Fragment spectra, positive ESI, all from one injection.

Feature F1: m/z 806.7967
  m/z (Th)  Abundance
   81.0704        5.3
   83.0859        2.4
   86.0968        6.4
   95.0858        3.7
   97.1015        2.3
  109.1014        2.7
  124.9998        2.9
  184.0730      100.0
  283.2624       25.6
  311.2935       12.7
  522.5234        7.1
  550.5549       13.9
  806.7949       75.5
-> Low-mass fragments fit 86.0968 C5H12N+, 81.0704 C6H9+. Retention time: 17.3 min. Collision energy 25.

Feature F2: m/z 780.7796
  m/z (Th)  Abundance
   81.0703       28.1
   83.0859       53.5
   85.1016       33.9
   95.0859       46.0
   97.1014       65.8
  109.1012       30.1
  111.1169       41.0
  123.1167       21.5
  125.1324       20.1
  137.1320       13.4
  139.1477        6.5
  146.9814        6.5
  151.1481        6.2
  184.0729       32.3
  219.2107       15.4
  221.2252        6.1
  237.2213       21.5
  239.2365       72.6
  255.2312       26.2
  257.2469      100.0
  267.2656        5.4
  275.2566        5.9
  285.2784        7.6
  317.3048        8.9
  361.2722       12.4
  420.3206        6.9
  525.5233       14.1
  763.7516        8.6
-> Low-mass fragments fit 151.1481 C11H19+, 139.1477 C10H19+, 125.1324 C9H17+, 123.1167 C9H15+, 111.1169 C8H15+, 109.1012 C8H13+, 97.1014 C7H13+, 95.0859 C7H11+, 85.1016 C6H13+, 83.0859 C6H11+, 81.0703 C6H9+. Retention time: 17.3 min. Collision energy 25.

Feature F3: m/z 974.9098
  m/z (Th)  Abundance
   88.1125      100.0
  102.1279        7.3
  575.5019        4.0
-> Best ion formula, uncertain: C62H120NO6+. Likely class: Glycerolipids. Retention time: 17.2 min. Collision energy 25.

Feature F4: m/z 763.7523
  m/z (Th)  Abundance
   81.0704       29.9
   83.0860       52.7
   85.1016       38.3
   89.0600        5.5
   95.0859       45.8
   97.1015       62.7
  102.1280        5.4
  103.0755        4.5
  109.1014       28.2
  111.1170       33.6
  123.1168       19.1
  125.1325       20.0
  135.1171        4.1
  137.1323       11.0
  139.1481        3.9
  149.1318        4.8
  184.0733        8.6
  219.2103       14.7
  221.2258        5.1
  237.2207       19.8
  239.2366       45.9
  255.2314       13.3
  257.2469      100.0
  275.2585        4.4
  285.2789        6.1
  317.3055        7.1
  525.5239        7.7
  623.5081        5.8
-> Best ion formula, uncertain: C50H99O4+. Retention time: 17.3 min. Collision energy 25.
Peaks:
- m/z 525.5239 C34H69O3+
- m/z 317.3055 C19H41O3+
- m/z 285.2789 C18H37O2+
- m/z 275.2585 C16H35O3+
- m/z 257.2469 C16H33O2+
- m/z 255.2314 C16H31O2+
- m/z 239.2366 C16H31O+
- m/z 237.2207 C16H29O+
- m/z 219.2103 C16H27+
- m/z 137.1323 C10H17+
- m/z 135.1171 C10H15+
- m/z 125.1325 C9H17+
- m/z 123.1168 C9H15+
- m/z 111.1170 C8H15+
- m/z 109.1014 C8H13+
- m/z 103.0755 C5H11O2+
- m/z 97.1015 C7H13+
- m/z 95.0859 C7H11+
- m/z 85.1016 C6H13+
- m/z 83.0860 C6H11+
- m/z 81.0704 C6H9+

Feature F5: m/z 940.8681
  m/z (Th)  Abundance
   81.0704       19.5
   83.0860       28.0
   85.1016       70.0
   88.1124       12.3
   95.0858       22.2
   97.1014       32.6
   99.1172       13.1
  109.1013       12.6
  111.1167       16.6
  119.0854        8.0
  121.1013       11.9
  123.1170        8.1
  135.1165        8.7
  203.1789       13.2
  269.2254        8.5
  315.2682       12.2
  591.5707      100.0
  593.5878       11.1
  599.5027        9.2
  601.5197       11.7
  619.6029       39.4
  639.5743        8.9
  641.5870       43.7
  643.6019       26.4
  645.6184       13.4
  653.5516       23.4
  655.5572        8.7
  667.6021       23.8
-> Best ion formula, uncertain: C61H114NO5+. Retention time: 17.4 min. Collision energy 25.
Peaks:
- m/z 667.6021 C45H79O3+
- m/z 645.6184 C43H81O3+
- m/z 643.6019 C43H79O3+
- m/z 641.5870 C43H77O3+
- m/z 639.5743 C43H75O3+
- m/z 619.6029 C41H79O3+
- m/z 601.5197 C39H69O4+
- m/z 599.5027 C39H67O4+
- m/z 593.5878 C39H77O3+
- m/z 591.5707 C39H75O3+
- m/z 315.2682 C22H35O+
- m/z 203.1789 C15H23+
- m/z 135.1165 C10H15+
- m/z 123.1170 C9H15+
- m/z 121.1013 C9H13+
- m/z 119.0854 C9H11+
- m/z 111.1167 C8H15+
- m/z 109.1013 C8H13+
- m/z 99.1172 C7H15+
- m/z 97.1014 C7H13+
- m/z 95.0858 C7H11+
- m/z 85.1016 C6H13+
- m/z 83.0860 C6H11+
- m/z 81.0704 C6H9+

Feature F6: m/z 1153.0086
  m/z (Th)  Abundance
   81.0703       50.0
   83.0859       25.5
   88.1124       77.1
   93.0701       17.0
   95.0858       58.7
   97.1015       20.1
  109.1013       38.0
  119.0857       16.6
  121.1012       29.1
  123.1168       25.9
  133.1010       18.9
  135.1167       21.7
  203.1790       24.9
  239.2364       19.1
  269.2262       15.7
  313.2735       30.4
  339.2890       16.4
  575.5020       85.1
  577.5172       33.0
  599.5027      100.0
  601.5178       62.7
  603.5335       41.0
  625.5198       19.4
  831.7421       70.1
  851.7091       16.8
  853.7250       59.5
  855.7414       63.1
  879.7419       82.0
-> Best ion formula, uncertain: C73H134NO8+. Retention time: 17.3 min. Collision energy 25.
Peaks:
- m/z 879.7419 C57H99O6+
- m/z 831.7421 C53H99O6+
- m/z 339.2890 C21H39O3+
- m/z 313.2735 C19H37O3+
- m/z 269.2262 C20H29+
- m/z 239.2364 C16H31O+
- m/z 203.1790 C15H23+
- m/z 135.1167 C10H15+
- m/z 133.1010 C10H13+
- m/z 123.1168 C9H15+
- m/z 121.1012 C9H13+
- m/z 119.0857 C9H11+
- m/z 109.1013 C8H13+
- m/z 97.1015 C7H13+
- m/z 95.0858 C7H11+
- m/z 93.0701 C7H9+
- m/z 83.0859 C6H11+
- m/z 81.0703 C6H9+

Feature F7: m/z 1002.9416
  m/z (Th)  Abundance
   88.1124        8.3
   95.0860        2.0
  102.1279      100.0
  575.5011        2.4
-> Best ion formula, uncertain: C64H124NO6+. The call may need more than this one scan. Retention time: 17.3 min. Collision energy 25.

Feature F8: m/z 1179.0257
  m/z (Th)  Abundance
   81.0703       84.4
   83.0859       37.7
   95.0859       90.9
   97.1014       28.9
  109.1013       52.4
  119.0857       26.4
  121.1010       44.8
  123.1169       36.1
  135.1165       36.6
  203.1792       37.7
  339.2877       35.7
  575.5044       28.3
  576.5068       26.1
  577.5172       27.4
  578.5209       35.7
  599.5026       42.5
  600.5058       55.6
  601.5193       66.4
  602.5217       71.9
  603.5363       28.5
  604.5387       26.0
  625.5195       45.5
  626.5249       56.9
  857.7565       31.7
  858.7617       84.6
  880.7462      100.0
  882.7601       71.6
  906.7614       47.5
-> Best ion formula, uncertain: C75H136NO8+. A better scan would help confirm this. Retention time: 17.3 min. Collision energy 25.

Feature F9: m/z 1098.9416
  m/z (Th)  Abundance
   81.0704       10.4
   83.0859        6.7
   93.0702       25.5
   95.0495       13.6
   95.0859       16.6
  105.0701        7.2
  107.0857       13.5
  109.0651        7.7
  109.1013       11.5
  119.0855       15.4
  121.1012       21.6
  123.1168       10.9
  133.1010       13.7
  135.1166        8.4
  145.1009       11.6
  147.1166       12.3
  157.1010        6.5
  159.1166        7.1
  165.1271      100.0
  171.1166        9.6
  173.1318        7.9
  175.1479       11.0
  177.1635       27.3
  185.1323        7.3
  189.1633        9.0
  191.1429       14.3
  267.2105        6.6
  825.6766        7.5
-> Low-mass fragments fit 171.1166 C13H15+, 159.1166 C12H15+, 157.1010 C12H13+, 147.1166 C11H15+, 145.1009 C11H13+, 135.1166 C10H15+, 133.1010 C10H13+, 123.1168 C9H15+, 121.1012 C9H13+, 119.0855 C9H11+, 109.1013 C8H13+, 109.0651 C7H9O+, 107.0857 C8H11+, 105.0701 C8H9+, 95.0859 C7H11+, 95.0495 C6H7O+, 93.0702 C7H9+, 83.0859 C6H11+, 81.0704 C6H9+. Retention time: 17.4 min. Collision energy 25.

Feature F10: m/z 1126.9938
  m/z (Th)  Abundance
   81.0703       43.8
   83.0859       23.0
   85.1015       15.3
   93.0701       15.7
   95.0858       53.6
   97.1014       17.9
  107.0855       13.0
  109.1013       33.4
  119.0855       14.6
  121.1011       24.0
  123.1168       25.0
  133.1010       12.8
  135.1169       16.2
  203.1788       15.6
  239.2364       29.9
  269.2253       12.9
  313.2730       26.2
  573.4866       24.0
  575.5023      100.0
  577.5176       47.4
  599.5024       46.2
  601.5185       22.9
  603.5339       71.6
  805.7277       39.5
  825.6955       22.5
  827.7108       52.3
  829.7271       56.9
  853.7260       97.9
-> Low-mass fragments fit 135.1169 C10H15+, 133.1010 C10H13+, 123.1168 C9H15+, 121.1011 C9H13+, 119.0855 C9H11+, 109.1013 C8H13+, 107.0855 C8H11+, 97.1014 C7H13+, 95.0858 C7H11+, 93.0701 C7H9+, 85.1015 C6H13+, 83.0859 C6H11+, 81.0703 C6H9+. Retention time: 17.3 min. Collision energy 25.

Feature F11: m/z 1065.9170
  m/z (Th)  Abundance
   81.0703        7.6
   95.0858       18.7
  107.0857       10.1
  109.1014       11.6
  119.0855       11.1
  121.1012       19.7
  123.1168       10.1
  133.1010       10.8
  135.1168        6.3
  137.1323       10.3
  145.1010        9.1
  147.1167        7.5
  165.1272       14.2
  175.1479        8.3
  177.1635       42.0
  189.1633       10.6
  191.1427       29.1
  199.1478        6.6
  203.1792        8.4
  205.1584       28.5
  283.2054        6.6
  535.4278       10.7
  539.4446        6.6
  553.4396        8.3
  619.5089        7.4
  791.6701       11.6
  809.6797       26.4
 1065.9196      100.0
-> Low-mass fragments fit 147.1167 C11H15+, 145.1010 C11H13+, 137.1323 C10H17+, 135.1168 C10H15+, 133.1010 C10H13+, 123.1168 C9H15+, 121.1012 C9H13+, 119.0855 C9H11+, 109.1014 C8H13+, 107.0857 C8H11+, 95.0858 C7H11+, 81.0703 C6H9+. Retention time: 17.4 min. Collision energy 25.

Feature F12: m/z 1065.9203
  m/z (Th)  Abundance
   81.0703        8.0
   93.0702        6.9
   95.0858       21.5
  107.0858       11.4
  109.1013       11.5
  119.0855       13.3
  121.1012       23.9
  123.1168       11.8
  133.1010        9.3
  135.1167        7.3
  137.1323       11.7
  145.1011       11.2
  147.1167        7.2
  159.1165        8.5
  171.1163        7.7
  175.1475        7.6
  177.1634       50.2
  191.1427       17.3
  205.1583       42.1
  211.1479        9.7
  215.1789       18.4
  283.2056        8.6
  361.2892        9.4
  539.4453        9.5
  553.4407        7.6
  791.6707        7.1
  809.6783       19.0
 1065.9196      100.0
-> Low-mass fragments fit 159.1165 C12H15+, 147.1167 C11H15+, 145.1011 C11H13+, 137.1323 C10H17+, 135.1167 C10H15+, 133.1010 C10H13+, 123.1168 C9H15+, 121.1012 C9H13+, 119.0855 C9H11+, 109.1013 C8H13+, 107.0858 C8H11+, 95.0858 C7H11+, 93.0702 C7H9+, 81.0703 C6H9+. Retention time: 17.3 min. Collision energy 25.

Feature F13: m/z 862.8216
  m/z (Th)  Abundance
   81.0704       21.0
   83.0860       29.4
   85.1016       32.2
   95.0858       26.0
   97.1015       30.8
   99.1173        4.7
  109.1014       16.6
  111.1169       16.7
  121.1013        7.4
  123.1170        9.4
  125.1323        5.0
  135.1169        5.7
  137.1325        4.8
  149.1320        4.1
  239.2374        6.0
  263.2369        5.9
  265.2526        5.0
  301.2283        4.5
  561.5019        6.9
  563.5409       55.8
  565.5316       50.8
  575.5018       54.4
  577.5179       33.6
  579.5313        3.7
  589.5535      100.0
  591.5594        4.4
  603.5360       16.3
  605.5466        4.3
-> Ion formula C55H108NO5+; adduct and structure open. Likely class: Glycerolipids. Retention time: 17.4 min. Collision energy 25.
Peaks:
- m/z 577.5179 C37H69O4+
- m/z 563.5409 C37H71O3+
- m/z 265.2526 C18H33O+
- m/z 263.2369 C18H31O+
- m/z 239.2374 C16H31O+
- m/z 149.1320 C11H17+
- m/z 137.1325 C10H17+
- m/z 135.1169 C10H15+
- m/z 125.1323 C9H17+
- m/z 123.1170 C9H15+
- m/z 121.1013 C9H13+
- m/z 111.1169 C8H15+
- m/z 109.1014 C8H13+
- m/z 99.1173 C7H15+
- m/z 97.1015 C7H13+
- m/z 95.0858 C7H11+
- m/z 85.1016 C6H13+
- m/z 83.0860 C6H11+
- m/z 81.0704 C6H9+

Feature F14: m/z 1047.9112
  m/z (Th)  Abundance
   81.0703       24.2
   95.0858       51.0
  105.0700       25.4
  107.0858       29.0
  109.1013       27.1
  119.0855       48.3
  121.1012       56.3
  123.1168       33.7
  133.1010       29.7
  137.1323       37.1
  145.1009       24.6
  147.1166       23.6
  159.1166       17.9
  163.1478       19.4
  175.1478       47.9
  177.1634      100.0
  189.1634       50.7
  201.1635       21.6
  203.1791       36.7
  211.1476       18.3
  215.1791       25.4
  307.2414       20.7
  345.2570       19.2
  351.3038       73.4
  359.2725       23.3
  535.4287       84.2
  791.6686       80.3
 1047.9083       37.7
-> Low-mass fragments fit 163.1478 C12H19+, 159.1166 C12H15+, 147.1166 C11H15+, 145.1009 C11H13+, 137.1323 C10H17+, 133.1010 C10H13+, 123.1168 C9H15+, 121.1012 C9H13+, 119.0855 C9H11+, 109.1013 C8H13+, 107.0858 C8H11+, 105.0700 C8H9+, 95.0858 C7H11+, 81.0703 C6H9+. Retention time: 17.4 min. Collision energy 25.

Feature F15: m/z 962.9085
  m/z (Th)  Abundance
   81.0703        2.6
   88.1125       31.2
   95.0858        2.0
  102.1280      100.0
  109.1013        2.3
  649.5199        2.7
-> Best ion formula, uncertain: C61H120NO6+. Retention time: 17.3 min. Collision energy 25.

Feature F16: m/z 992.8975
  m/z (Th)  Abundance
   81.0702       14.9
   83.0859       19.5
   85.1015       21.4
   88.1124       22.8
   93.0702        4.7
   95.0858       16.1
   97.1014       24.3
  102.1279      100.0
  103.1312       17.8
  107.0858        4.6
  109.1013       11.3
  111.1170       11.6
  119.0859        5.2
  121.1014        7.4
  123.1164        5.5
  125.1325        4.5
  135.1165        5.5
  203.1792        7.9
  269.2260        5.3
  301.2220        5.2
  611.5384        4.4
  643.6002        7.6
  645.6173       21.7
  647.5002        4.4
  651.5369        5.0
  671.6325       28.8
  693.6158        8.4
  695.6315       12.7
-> Best ion formula, uncertain: C65H118NO5+. This ion alone may not settle the call. The spectrum may be mixed. Retention time: 17.4 min. Collision energy 25.
Peaks:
- m/z 671.6325 C45H83O3+
- m/z 651.5369 C43H71O4+
- m/z 645.6173 C43H81O3+
- m/z 611.5384 C41H71O3+
- m/z 269.2260 C20H29+
- m/z 203.1792 C15H23+
- m/z 135.1165 C10H15+
- m/z 125.1325 C9H17+
- m/z 123.1164 C9H15+
- m/z 121.1014 C9H13+
- m/z 119.0859 C9H11+
- m/z 111.1170 C8H15+
- m/z 109.1013 C8H13+
- m/z 107.0858 C8H11+
- m/z 102.1279 C6H16N+
- m/z 97.1014 C7H13+
- m/z 95.0858 C7H11+
- m/z 93.0702 C7H9+
- m/z 88.1124 C5H14N+
- m/z 85.1015 C6H13+
- m/z 83.0859 C6H11+
- m/z 81.0702 C6H9+

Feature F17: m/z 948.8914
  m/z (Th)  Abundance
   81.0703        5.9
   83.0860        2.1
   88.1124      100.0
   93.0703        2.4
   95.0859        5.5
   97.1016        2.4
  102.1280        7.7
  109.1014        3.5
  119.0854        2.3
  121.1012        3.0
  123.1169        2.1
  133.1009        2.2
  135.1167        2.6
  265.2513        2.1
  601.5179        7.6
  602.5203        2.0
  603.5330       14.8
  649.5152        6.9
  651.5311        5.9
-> Best ion formula, uncertain: C60H118NO6+. A better scan would help confirm this. Retention time: 17.3 min. Collision energy 25.
Peaks:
- m/z 95.0859 C7H11+
- m/z 81.0703 C6H9+

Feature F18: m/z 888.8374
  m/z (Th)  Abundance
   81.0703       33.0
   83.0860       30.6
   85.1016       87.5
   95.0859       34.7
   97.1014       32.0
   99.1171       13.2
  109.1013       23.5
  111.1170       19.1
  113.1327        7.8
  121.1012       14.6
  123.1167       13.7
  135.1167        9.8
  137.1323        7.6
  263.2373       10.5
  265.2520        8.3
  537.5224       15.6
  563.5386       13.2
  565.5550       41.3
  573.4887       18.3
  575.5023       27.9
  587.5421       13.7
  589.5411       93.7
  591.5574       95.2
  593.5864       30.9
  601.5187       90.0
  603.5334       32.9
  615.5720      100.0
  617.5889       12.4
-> Ion formula C57H110NO5+; adduct and structure open. Likely class: Glycerolipids. A better scan would help confirm this. Retention time: 17.4 min. Collision energy 25.
Peaks:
- m/z 617.5889 C41H77O3+
- m/z 615.5720 C41H75O3+
- m/z 603.5334 C39H71O4+
- m/z 593.5864 C39H77O3+
- m/z 587.5421 C39H71O3+
- m/z 575.5023 C37H67O4+
- m/z 565.5550 C37H73O3+
- m/z 563.5386 C37H71O3+
- m/z 265.2520 C18H33O+
- m/z 263.2373 C18H31O+
- m/z 137.1323 C10H17+
- m/z 135.1167 C10H15+
- m/z 123.1167 C9H15+
- m/z 121.1012 C9H13+
- m/z 113.1327 C8H17+
- m/z 111.1170 C8H15+
- m/z 109.1013 C8H13+
- m/z 99.1171 C7H15+
- m/z 97.1014 C7H13+
- m/z 95.0859 C7H11+
- m/z 85.1016 C6H13+
- m/z 83.0860 C6H11+
- m/z 81.0703 C6H9+

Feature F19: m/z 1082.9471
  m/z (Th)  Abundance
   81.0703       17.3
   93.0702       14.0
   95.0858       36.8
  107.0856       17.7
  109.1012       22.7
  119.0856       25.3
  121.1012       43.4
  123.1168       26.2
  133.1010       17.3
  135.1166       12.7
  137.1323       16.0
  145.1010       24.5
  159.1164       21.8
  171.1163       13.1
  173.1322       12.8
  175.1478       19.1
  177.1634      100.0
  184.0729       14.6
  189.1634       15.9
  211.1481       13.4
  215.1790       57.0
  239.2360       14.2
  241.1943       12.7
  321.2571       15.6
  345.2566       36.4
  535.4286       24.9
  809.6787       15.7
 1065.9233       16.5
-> Precursor loses NH3 to 1065.9233. Low-mass fragments fit 173.1322 C13H17+, 159.1164 C12H15+, 145.1010 C11H13+, 137.1323 C10H17+, 135.1166 C10H15+, 133.1010 C10H13+, 123.1168 C9H15+, 121.1012 C9H13+, 119.0856 C9H11+, 109.1012 C8H13+, 107.0856 C8H11+, 95.0858 C7H11+, 93.0702 C7H9+, 81.0703 C6H9+. Retention time: 17.2 min. Collision energy 25.

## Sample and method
Organism: Mus musculus
MS platform: Thermo Q Exactive Plus Orbitrap
Study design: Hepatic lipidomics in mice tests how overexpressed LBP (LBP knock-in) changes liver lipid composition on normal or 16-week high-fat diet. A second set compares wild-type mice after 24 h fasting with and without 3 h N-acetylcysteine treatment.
Sample metadata: material: liver; treatment: 24 h fasting then N-acetylcysteine; time: 3 h NAC; method: positive mode, reversed phase C18; genotype: wild type
Study: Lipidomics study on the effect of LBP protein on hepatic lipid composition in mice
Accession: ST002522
